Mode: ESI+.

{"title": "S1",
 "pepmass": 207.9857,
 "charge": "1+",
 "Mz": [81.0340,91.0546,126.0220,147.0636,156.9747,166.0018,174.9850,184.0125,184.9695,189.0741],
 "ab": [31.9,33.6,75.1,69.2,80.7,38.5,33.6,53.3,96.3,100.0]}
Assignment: Unassigned. Observed at 1.2 min.

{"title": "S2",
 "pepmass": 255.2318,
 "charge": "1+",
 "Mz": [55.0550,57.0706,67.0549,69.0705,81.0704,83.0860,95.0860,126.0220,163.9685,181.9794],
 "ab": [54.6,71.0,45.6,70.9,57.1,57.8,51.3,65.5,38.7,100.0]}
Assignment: By mass alone: 83.0860 C6H11+, 69.0705 C5H9+, 57.0706 C4H9+. Observed at 1.2 min.

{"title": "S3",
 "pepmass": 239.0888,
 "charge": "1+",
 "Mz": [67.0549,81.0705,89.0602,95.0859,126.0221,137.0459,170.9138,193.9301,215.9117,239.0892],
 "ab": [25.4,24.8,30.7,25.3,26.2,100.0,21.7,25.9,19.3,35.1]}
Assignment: By mass alone: 95.0859 C7H11+, 89.0602 C4H9O2+, 67.0549 C5H7+. Often a marker: 89.0602 (polyethylene glycol unit); isomers are possible. Observed at 1.2 min.

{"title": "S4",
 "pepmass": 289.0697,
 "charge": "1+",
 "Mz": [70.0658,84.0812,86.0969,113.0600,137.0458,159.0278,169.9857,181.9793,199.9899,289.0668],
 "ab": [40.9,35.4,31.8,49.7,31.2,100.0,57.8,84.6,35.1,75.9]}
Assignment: By mass alone: 113.0600 C6H9O2+, 84.0812 C5H10N+, 70.0658 C4H8N+. Often a marker: 84.0812 (lysine or pipecolate immonium), 70.0658 (proline immonium); isomers are possible. Observed at 1.2 min.

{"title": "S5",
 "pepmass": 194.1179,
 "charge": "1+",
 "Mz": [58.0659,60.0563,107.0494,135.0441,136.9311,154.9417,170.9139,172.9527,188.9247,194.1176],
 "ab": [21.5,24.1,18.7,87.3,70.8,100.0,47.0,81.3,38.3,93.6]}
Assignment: Losses from the precursor: C3H9N to 135.0441. C11H16NO2+; most likely C11H15NO2 as [M+H]+. No structure assigned. Much of the strong signal is not assigned to this ion. Observed at 1.2 min.

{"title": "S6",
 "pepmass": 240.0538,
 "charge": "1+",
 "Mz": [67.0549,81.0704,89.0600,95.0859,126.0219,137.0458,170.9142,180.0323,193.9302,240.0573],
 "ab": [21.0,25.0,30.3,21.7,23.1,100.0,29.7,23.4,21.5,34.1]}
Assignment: By mass alone: 95.0859 C7H11+, 89.0600 C4H9O2+, 81.0704 C6H9+. Often a marker: 89.0600 (polyethylene glycol unit); isomers are possible. Observed at 1.2 min.

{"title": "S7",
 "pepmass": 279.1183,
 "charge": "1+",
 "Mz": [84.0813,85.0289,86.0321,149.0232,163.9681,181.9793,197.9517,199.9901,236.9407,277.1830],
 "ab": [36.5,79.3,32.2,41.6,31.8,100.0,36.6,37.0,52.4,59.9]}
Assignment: By mass alone: 85.0289 C4H5O2+, 84.0813 C5H10N+. Often a marker: 84.0813 (lysine or pipecolate immonium); isomers are possible. Observed at 1.3 min.

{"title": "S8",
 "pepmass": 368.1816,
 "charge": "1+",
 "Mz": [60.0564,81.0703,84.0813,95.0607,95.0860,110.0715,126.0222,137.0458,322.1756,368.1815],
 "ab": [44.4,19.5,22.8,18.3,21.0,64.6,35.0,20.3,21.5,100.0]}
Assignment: By mass alone: 110.0715 C5H8N3+, 95.0860 C7H11+, 84.0813 C5H10N+. Often a marker: 110.0715 (histidine immonium), 84.0813 (lysine or pipecolate immonium); isomers are possible. Candidate ion formulas, none certain: C17H26N3O6+, score 0.45. Observed at 1.3 min.

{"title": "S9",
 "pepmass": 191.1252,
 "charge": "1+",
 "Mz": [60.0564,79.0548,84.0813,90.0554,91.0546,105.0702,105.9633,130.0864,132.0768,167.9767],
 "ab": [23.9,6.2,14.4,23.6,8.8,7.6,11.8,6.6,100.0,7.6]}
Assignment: No annotation. Observed at 1.3 min.

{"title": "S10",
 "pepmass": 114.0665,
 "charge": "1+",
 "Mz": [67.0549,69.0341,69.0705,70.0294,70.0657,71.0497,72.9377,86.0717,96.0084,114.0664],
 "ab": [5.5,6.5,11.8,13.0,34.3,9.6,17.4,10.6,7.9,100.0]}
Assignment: Losses from the precursor: CO to 86.0717. Best ion formula, uncertain: C4H8N3O+. A better scan would help confirm this. Observed at 1.3 min.

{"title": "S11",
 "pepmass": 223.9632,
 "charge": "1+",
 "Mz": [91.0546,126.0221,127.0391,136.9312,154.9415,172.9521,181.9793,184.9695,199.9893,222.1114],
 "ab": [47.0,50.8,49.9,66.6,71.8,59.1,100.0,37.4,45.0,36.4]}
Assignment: No annotation. Observed at 1.3 min.

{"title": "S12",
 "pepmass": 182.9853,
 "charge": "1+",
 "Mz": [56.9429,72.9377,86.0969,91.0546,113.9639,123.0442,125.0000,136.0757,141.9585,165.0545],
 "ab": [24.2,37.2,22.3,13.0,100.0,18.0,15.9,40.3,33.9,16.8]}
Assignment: Likely inorganic or metal-containing ion. Observed at 1.3 min.

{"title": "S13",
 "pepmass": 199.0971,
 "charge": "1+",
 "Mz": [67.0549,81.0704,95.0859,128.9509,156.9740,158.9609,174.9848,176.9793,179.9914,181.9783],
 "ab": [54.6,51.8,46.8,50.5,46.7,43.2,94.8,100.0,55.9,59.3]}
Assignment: Losses from the precursor: C5H8O4 to 67.0549. By mass alone: 95.0859 C7H11+, 81.0704 C6H9+, 67.0549 C5H7+. Observed at 1.3 min.

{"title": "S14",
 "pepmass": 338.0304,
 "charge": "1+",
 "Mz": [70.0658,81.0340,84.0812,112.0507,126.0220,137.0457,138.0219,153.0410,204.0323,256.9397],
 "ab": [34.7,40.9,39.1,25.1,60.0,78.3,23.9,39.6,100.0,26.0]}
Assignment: By mass alone: 84.0812 C5H10N+, 81.0340 C5H5O+, 70.0658 C4H8N+. Often a marker: 84.0812 (lysine or pipecolate immonium), 70.0658 (proline immonium); isomers are possible. Observed at 1.3 min.

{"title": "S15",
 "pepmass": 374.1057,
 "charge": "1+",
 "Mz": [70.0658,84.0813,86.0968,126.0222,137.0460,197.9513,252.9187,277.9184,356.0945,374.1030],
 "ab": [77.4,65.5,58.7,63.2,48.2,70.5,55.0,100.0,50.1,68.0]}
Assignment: By mass alone: 86.0968 C5H12N+, 84.0813 C5H10N+, 70.0658 C4H8N+. Often a marker: 84.0813 (lysine or pipecolate immonium), 70.0658 (proline immonium); isomers are possible. Observed at 1.4 min.

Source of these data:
Species: Mus musculus
MS platform: Q Exactive
Study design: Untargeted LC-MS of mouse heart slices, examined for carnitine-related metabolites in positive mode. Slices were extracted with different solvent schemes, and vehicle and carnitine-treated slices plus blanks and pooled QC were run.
Material: heart slices
Method: C8 column, positive mode, Q Exactive
Latitude and longitude as deposited: 35.19 N, 97.44 W
Extract: methanol-water (1:1)
Title: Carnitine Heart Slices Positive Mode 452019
